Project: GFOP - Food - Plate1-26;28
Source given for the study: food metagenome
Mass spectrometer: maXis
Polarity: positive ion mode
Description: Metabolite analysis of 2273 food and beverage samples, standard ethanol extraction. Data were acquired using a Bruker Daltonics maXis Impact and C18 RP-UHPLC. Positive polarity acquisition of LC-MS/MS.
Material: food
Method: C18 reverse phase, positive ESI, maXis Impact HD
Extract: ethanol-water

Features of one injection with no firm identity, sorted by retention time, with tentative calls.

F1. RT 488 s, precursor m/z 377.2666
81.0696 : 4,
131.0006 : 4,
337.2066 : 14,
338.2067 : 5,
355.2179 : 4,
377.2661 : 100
Best ion formula, uncertain: C21H38NaO4+. A better scan would help confirm this.

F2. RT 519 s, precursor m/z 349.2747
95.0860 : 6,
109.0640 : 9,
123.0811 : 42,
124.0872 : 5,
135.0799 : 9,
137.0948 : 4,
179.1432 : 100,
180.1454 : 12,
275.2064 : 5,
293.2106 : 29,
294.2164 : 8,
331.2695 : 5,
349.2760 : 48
Tentatively 12,15-Epoxy-13,14-dimethyleicosa-10,12,14-trienoic acid, CCCCCc1oc(C=CCCCCCCCCC(=O)O)c(C)c1C or a related isomer (C22H36O3, [M+H]+). Confidence 0.51.
Fragment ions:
- 95.0860 = C7H11+
- 109.0640 = C7H9O+
- 123.0811 = C8H11O+
- 135.0799 = C9H11O+
- 179.1432 = C12H19O+ (loss of C10H18O2)
- 293.2106 = C18H29O3+ (loss of C4H8)
- 349.2760 = C22H37O3+ (precursor)
Ranked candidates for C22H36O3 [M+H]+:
- 0.31 12,15-Epoxy-13,14-dimethyleicosa-10,12,14-trienoic acid, CCCCCc1oc(C=CCCCCCCCCC(=O)O)c(C)c1C
- 0.04 10-(4-octylfuran-3-yl)dec-8-enoic acid, CCCCCCCCc1cocc1CC=CCCCCCCC(=O)O
- 0.65 not listed

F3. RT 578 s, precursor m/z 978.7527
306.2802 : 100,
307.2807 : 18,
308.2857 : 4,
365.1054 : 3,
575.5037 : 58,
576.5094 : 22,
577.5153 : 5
Likely formula C57H104NO9P ([M+H]+, ion C57H105NO9P+).

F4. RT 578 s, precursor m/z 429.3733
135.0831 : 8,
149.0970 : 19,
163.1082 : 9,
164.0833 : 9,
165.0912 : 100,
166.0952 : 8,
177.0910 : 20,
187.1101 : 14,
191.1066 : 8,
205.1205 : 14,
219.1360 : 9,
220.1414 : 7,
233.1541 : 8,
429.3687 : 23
Composition C29H49O2+; not identified further. Likely class: Prenol lipids. A better scan would help confirm this. Confidence 0.94.
Fragment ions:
- 165.0912 = C10H13O2+
- 177.0910 = C11H13O2+
- 191.1066 = C12H15O2+
- 233.1541 = C15H21O2+ (loss of C14H28)
- 429.3687 = C29H49O2+ (precursor)
Ranked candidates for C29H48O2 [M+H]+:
- 0.30 C=C(C)CCCC(C)CCCC(C)CCCC1(C)CCc2c(C)c(O)c(C)c(C)c2O1
- 0.03 C=C(C)C(CCC(C)CCCC(C)C)CCC1(C)CCc2c(C)c(O)c(C)c(C)c2O1
- 0.67 not listed

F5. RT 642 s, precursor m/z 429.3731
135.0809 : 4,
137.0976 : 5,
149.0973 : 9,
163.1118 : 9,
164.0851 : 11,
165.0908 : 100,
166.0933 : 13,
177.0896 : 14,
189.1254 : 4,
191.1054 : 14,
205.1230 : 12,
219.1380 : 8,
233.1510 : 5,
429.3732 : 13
Composition C29H49O2+; not identified further. Likely class: Prenol lipids. A better scan would help confirm this. Confidence 0.96.
Fragment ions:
- 135.0809 = C9H11O+
- 163.1118 = C11H15O+
- 165.0908 = C10H13O2+
- 205.1230 = C13H17O2+
- 219.1380 = C14H19O2+
- 429.3732 = C29H49O2+ (precursor)
Ranked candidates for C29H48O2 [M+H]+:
- 0.23 Cc1c(C)c2c(c(C)c1O)CCC(C)(C=CCC(C)CCCC(C)CCCC(C)C)O2
- 0.77 not listed

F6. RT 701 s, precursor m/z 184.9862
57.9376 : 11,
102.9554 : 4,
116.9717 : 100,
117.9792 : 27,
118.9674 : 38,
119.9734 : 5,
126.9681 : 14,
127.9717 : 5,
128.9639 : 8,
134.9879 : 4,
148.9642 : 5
Likely inorganic or metal-containing ion. Confidence 0.80.

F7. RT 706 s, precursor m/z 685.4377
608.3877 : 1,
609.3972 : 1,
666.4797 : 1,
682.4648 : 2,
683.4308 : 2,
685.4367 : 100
Best ion formula, uncertain: C42H63NaO4P+. This ion alone may not settle the call.

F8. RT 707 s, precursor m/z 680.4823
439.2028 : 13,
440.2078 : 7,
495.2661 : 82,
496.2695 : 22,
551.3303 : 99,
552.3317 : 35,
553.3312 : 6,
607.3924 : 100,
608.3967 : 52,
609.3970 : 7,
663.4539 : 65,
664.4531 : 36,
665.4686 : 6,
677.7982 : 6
Likely Tris(2,4-di-tert-butylphenyl)phosphate, CC(C)(C)c1ccc(OP(=O)(Oc2ccc(C(C)(C)C)cc2C(C)(C)C)Oc2ccc(C(C)(C)C)cc2C(C)(C)C)c(C(C)(C)C)c1 (C42H63O4P, [M+NH4]+). Likely class: Organic phosphoric acids and derivatives. Confidence 0.80.
Fragment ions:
- 439.2028 = C26H32O4P+
- 495.2661 = C30H40O4P+ (loss of C12H27N)
- 607.3924 = C38H56O4P+ (loss of C4H11N)
- 608.3967 = C38H57O4P+•
- 663.4539 = C42H64O4P+ (loss of NH3)
Ranked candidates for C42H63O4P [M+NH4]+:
- 0.80 Tris(2,4-di-tert-butylphenyl)phosphate, CC(C)(C)c1ccc(OP(=O)(Oc2ccc(C(C)(C)C)cc2C(C)(C)C)Oc2ccc(C(C)(C)C)cc2C(C)(C)C)c(C(C)(C)C)c1
- 0.20 not listed

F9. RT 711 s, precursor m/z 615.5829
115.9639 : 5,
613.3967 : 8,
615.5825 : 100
Best ion formula, uncertain: C38H76N2NaO2+. This ion alone may not settle the call.

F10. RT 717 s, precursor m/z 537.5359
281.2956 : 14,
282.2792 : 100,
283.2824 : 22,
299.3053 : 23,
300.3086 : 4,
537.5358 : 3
Tentatively N-[2-(hexadecanoylamino)ethyl]hexadecanamide, CCCCCCCCCCCCCCCC(=O)NCCNC(=O)CCCCCCCCCCCCCCC or a related isomer (C34H68N2O2, [M+H]+). Likely class: Fatty Acyls. Confidence 0.68.
Fragment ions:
- 281.2956 = C18H37N2+
- 282.2792 = C18H36NO+
- 299.3053 = C18H39N2O+
- 537.5358 = C34H69N2O2+ (precursor)
Ranked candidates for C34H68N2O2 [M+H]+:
- 0.68 N-[2-(hexadecanoylamino)ethyl]hexadecanamide, CCCCCCCCCCCCCCCC(=O)NCCNC(=O)CCCCCCCCCCCCCCC
- 0.32 not listed

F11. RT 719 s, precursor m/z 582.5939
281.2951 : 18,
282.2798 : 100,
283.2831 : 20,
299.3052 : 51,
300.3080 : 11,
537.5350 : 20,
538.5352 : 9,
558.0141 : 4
Likely N-[2-(hexadecanoylamino)ethyl]octadecanamide, CCCCCCCCCCCCCCCCCC(=O)NCCNC(=O)CCCCCCCCCCCCCCC or a close isomer (C36H72N2O2, [M+NH4]+). Confidence 0.71.
Fragment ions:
- 281.2951 = C18H37N2+
- 282.2798 = C18H36NO+
- 299.3052 = C18H39N2O+
- 537.5350 = C34H69N2O2+ (loss of C2H7N)
Ranked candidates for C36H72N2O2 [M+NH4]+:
- 0.71 N-[2-(hexadecanoylamino)ethyl]octadecanamide, CCCCCCCCCCCCCCCCCC(=O)NCCNC(=O)CCCCCCCCCCCCCCC
- 0.29 not listed

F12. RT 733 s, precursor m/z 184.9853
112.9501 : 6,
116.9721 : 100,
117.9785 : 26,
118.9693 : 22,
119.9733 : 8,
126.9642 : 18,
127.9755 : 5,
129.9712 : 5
Likely inorganic or metal-containing ion. Confidence 0.80.

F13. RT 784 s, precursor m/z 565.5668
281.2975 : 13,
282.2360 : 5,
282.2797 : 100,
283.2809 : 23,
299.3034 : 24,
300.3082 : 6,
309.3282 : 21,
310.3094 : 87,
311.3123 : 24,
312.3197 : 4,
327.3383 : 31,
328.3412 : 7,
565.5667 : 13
Best ion formula, uncertain: C36H73N2O2+. The call may need more than this one scan. Confidence 0.83.
Fragment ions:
- 282.2797 = C18H36NO+
- 310.3094 = C20H40NO+
- 565.5667 = C36H73N2O2+ (precursor)
Ranked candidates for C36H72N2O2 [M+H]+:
- 0.11 N-[2-(hexadecanoylamino)ethyl]octadecanamide, CCCCCCCCCCCCCCCCCC(=O)NCCNC(=O)CCCCCCCCCCCCCCC
- 0.05 CCCCCCCCCCCCCCCC(=O)NCCN(CC)C(=O)CCCCCCCCCCCCCCC (in silico)
- 0.84 not listed

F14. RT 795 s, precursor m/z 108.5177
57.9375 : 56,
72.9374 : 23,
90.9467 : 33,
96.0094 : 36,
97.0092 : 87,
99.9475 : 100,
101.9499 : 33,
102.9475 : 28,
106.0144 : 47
Likely inorganic or metal-containing ion. A better scan would help confirm this. Confidence 0.78.

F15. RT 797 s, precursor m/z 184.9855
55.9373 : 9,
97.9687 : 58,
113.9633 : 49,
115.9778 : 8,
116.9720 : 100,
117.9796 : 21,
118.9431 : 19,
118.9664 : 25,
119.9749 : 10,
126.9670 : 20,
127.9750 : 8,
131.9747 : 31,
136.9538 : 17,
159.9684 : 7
Likely inorganic or metal-containing ion. A better scan would help confirm this. Confidence 0.78.

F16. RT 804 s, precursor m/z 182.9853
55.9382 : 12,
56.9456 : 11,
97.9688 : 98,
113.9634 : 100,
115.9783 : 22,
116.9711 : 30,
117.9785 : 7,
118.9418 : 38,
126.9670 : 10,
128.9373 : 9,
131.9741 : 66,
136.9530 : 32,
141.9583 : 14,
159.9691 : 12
Likely inorganic or metal-containing ion. Confidence 0.80.
